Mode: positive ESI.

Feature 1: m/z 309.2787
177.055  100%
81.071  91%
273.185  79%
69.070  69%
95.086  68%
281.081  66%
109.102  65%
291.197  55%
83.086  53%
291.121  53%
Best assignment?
Low-mass fragments fit 109.102 C8H13+, 95.086 C7H11+, 83.086 C6H11+, 81.071 C6H9+, 69.070 C5H9+. RT = 12.0 min

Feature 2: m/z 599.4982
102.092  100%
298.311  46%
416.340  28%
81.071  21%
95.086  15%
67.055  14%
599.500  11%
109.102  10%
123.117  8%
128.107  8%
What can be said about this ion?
Ranked ion formulas (unconfirmed): C34H67N2O6+ (score 0.43, explains 88%). Low-mass fragments fit 128.107 C7H14NO+, 123.117 C9H15+, 109.102 C8H13+, 102.092 C5H12NO+, 95.086 C7H11+, 81.071 C6H9+, 67.055 C5H7+. RT = 12.0 min

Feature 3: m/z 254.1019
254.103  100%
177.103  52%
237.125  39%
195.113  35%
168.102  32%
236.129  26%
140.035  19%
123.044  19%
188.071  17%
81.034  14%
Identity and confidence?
Tentative composition C12H16NO5+. Another ion of the same compound would help confirm this. RT = 12.0 min

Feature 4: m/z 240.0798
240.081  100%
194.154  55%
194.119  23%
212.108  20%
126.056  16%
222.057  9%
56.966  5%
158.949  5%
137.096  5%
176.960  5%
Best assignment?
Low-mass fragments fit 126.056 C6H8NO2+. RT = 12.0 min

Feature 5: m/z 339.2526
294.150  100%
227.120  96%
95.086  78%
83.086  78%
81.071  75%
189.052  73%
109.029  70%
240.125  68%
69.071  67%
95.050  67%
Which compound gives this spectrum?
Low-mass fragments fit 109.029 C6H5O2+, 95.086 C7H11+, 95.050 C6H7O+, 83.086 C6H11+, 81.071 C6H9+, 69.071 C5H9+. RT = 12.0 min

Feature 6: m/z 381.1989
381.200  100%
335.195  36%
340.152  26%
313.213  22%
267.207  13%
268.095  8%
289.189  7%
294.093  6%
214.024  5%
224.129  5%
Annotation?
Ion C17H30N2NaO6+, likely [M+Na]+ of C17H30N2O6; structure open. Another ion of the same compound would help confirm this. Estimated probability 0.80. RT = 12.0 min.
Fragment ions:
m/z 224.129 C12H18NO3+
m/z 267.207 C13H28N2NaO2+
m/z 289.189 C15H26N2NaO2+ (C2H4O4 lost)
m/z 313.213 C16H29N2O4+ (CHNaO2 lost)
m/z 335.195 C16H28N2NaO4+ (CH2O2 lost)
m/z 381.200 C17H30N2NaO6+ (precursor)

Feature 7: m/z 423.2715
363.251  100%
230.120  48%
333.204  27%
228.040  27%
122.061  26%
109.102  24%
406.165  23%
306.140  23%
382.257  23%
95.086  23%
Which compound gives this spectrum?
Mass differences fit C2H4O2 to 363.251. Low-mass fragments fit 122.061 C7H8NO+, 109.102 C8H13+, 95.086 C7H11+. RT = 12.0 min

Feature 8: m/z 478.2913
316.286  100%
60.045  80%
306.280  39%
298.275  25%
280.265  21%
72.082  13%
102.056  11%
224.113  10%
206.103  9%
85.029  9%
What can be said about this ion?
Ranked ion formulas (unconfirmed): C25H40N3O6+ (score 0.42, explains 100%); C23H45NO7P+ (score 0.08, explains 97%). Low-mass fragments fit 102.056 C4H8NO2+, 85.029 C4H5O2+, 72.082 C4H10N+, 60.045 C2H6NO+. RT = 12.0 min

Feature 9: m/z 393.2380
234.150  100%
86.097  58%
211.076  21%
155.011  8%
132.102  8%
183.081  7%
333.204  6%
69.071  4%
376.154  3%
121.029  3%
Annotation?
Ranked ion formulas (unconfirmed): C21H33N2O5+ (score 0.83, explains 79%). If right, neutral C21H32N2O5, [M+H]+. If C21H33N2O5+: fragments: 234.150 C14H20NO2+, 211.076 C14H11O2+, 183.081 C13H11O+, 132.102 C6H14NO2+, 86.097 C5H12N+. RT = 12.0 min

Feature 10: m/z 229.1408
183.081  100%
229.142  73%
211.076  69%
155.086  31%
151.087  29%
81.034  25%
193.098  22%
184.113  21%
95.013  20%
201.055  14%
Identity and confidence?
Not annotated. RT = 12.0 min

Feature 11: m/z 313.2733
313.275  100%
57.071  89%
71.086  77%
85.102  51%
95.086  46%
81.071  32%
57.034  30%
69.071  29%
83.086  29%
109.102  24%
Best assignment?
Probably MG 16:0, C19H38O4, as [M+H-H2O]+. Estimated probability 0.81. RT = 12.0 min.
Fragment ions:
m/z 57.034 C3H5O+
m/z 57.071 C4H9+
m/z 69.071 C5H9+
m/z 71.086 C5H11+
m/z 81.071 C6H9+
m/z 83.086 C6H11+
m/z 85.102 C6H13+
m/z 95.086 C7H11+
m/z 109.102 C8H13+
m/z 313.275 C19H37O3+ (precursor)

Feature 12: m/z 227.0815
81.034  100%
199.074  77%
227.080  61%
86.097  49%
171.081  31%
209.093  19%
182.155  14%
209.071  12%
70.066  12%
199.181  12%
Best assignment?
Mass differences fit H2O to 209.071. Low-mass fragments fit 86.097 C5H12N+, 81.034 C5H5O+. Often a marker: 86.097 (leucine or isoleucine immonium); isomers are possible. RT = 12.0 min

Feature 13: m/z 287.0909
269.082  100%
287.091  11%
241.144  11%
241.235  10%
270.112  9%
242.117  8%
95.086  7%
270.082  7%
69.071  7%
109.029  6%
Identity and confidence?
Ion C16H15O5+, likely [M+H]+ of C16H14O5; structure open. Estimated probability 0.82. RT = 12.0 min.
Fragment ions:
m/z 69.071 C5H9+
m/z 109.029 C6H5O2+
m/z 269.082 C16H13O4+ (H2O lost)
m/z 287.091 C16H15O5+ (precursor)

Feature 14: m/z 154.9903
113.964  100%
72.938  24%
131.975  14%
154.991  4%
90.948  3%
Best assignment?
Reads as inorganic or metal-containing ion. Estimated probability 0.80. RT = 12.0 min

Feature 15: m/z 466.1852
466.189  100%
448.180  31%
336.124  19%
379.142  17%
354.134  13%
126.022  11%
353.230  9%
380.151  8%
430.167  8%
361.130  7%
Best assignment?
Tentative composition C26H28NO7+. Estimated probability 0.58. RT = 12.0 min.
Fragment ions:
m/z 336.124 C20H18NO4+
m/z 361.130 C19H21O7+
m/z 379.142 C22H21NO5+•
m/z 380.151 C22H22NO5+ (C4H6O2 lost)
m/z 430.167 C26H24NO5+ (2 H2O lost)
m/z 466.189 C26H28NO7+ (precursor)

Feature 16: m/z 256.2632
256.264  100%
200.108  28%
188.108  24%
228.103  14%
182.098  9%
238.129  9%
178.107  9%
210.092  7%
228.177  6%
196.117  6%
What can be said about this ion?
Tentative composition C16H34NO+. This spectrum alone may not be enough to confirm it. RT = 12.0 min

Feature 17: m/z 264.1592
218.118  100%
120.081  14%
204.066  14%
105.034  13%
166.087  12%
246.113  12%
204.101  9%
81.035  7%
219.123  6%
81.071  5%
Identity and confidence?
Ion C15H22NO3+, likely [M+H]+ of C15H21NO3; structure open. Estimated probability 0.83. RT = 12.0 min.
Fragment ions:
m/z 81.035 C5H5O+
m/z 81.071 C6H9+
m/z 105.034 C7H5O+
m/z 120.081 C8H10N+
m/z 166.087 C9H12NO2+ (C6H10O lost)
m/z 218.118 C13H16NO2+ (C2H6O lost)

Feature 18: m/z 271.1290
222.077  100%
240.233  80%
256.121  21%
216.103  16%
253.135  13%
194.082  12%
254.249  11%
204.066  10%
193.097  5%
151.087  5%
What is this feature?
Tentative composition C12H19N2O5+. RT = 12.1 min

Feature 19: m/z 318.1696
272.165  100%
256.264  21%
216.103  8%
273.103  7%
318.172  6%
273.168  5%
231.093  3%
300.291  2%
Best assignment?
Tentative composition C18H24NO4+. Another ion of the same compound would help confirm this. Estimated probability 0.64. RT = 12.1 min.
Fragment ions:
m/z 216.103 C13H14NO2+
m/z 272.165 C17H22NO2+ (CH2O2 lost)
m/z 318.172 C18H24NO4+ (precursor)

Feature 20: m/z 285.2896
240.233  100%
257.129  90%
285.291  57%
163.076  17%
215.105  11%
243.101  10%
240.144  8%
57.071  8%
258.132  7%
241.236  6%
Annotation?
Ion C17H37N2O+, likely [M+H]+ of C17H36N2O; structure open. RT = 12.1 min

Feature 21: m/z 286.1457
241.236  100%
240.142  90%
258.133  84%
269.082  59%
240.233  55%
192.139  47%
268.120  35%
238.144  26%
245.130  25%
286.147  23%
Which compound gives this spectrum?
Mass differences fit CH2O2 to 240.142, CH4S to 238.144. RT = 12.1 min

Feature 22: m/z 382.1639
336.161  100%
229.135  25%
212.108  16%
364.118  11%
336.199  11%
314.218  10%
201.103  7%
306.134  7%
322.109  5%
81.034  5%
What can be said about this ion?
Mass differences fit CH2O2 to 336.161. Low-mass fragments fit 81.034 C5H5O+. RT = 12.1 min

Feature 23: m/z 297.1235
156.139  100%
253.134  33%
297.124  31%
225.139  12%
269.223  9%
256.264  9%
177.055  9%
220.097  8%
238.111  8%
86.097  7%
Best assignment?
Ion formula C17H17N2O3+; adduct and structure open. Another ion of the same compound would help confirm this. RT = 12.1 min

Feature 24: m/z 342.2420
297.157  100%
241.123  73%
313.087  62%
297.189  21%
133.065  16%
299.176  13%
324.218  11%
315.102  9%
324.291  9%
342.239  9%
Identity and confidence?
Unknown. RT = 12.1 min

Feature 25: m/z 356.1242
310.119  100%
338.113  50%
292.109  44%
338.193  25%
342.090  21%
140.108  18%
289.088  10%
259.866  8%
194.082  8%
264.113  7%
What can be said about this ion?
Mass differences fit CH2O2 + H2O to 292.109. Low-mass fragments fit 140.108 C8H14NO+. RT = 12.1 min

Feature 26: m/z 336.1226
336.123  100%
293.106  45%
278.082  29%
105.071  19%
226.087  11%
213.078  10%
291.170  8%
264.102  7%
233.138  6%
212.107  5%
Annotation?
Tentative composition C20H18NO4+. Estimated probability 0.65. RT = 12.1 min.
Fragment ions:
m/z 105.071 C8H9+
m/z 212.107 C14H14NO+
m/z 213.078 C13H11NO2+•
m/z 226.087 C14H12NO2+
m/z 278.082 C17H12NO3+ (C3H6O lost)
m/z 293.106 C18H15NO3+•
m/z 336.123 C20H18NO4+ (precursor)

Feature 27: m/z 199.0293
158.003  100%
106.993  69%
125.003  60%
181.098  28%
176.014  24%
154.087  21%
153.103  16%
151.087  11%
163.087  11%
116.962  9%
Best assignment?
No annotation. RT = 12.1 min

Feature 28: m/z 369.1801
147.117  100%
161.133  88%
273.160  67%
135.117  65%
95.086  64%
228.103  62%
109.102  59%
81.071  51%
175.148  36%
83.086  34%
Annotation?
Ranked ion formulas (unconfirmed): C21H25N2O4+ (score 0.32, explains 96%). Low-mass fragments fit 161.133 C12H17+, 147.117 C11H15+, 135.117 C10H15+, 109.102 C8H13+, 95.086 C7H11+, 83.086 C6H11+, 81.071 C6H9+. RT = 12.1 min

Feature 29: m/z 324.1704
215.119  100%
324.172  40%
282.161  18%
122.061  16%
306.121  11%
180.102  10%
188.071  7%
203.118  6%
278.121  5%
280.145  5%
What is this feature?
Ranked ion formulas (unconfirmed): C19H22N3O2+ (score 0.82, explains 72%). If right, neutral C19H21N3O2, [M+H]+. If C19H22N3O2+: fragments: 282.161 C17H20N3O+, 280.145 C17H18N3O+, 215.119 C13H15N2O+, 203.118 C12H15N2O+, 188.071 C11H10NO2+, 180.102 C10H14NO2+, 122.061 C7H8NO+. Mass differences fit C2H2O to 282.161. RT = 12.1 min

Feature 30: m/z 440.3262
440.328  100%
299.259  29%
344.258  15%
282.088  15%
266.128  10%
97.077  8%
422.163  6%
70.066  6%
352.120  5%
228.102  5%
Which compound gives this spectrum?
Low-mass fragments fit 97.077 C5H9N2+, 70.066 C4H8N+. Often a marker: 70.066 (proline immonium); isomers are possible. RT = 12.1 min

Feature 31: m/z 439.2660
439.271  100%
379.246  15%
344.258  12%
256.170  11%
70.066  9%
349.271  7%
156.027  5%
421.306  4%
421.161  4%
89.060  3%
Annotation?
Mass differences fit C2H4O2 to 379.246. Low-mass fragments fit 89.060 C4H9O2+, 70.066 C4H8N+. Often a marker: 89.060 (polyethylene glycol unit), 70.066 (proline immonium); isomers are possible. RT = 12.1 min

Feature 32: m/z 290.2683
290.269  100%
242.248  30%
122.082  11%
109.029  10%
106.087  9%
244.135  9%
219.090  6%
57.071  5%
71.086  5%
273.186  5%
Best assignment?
Tentative composition C16H36NO3+. Estimated probability 0.66. RT = 12.1 min.
Structure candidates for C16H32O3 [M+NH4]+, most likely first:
16-hydroxypalmitic acid, O=C(O)CCCCCCCCCCCCCCCO: 0.19
hydroxyhexadecanoate, CCCCCCCCCCCCCCC(O)C(=O)O: 0.03
other: 0.78
Fragment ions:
m/z 57.071 C4H9+
m/z 71.086 C5H11+
m/z 106.087 C4H12NO2+
m/z 122.082 C4H12NO3+
m/z 242.248 C15H32NO+ (CH4O2 lost)
m/z 290.269 C16H36NO3+ (precursor)

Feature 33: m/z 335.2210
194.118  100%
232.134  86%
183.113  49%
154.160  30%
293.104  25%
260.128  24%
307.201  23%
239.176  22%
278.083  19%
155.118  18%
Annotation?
Low-mass fragments fit 154.160 C10H20N+. RT = 12.1 min

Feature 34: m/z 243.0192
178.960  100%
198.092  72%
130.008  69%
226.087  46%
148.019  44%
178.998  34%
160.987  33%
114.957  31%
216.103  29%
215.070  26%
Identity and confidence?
Unassigned. RT = 12.1 min

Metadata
Source given for the study: cereal vinegar sediment (food)
Instrument: Q Exactive HF-X
Sample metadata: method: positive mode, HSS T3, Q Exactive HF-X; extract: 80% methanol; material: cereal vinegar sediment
Title: LC-MS raw data for cereal vinegar sediments
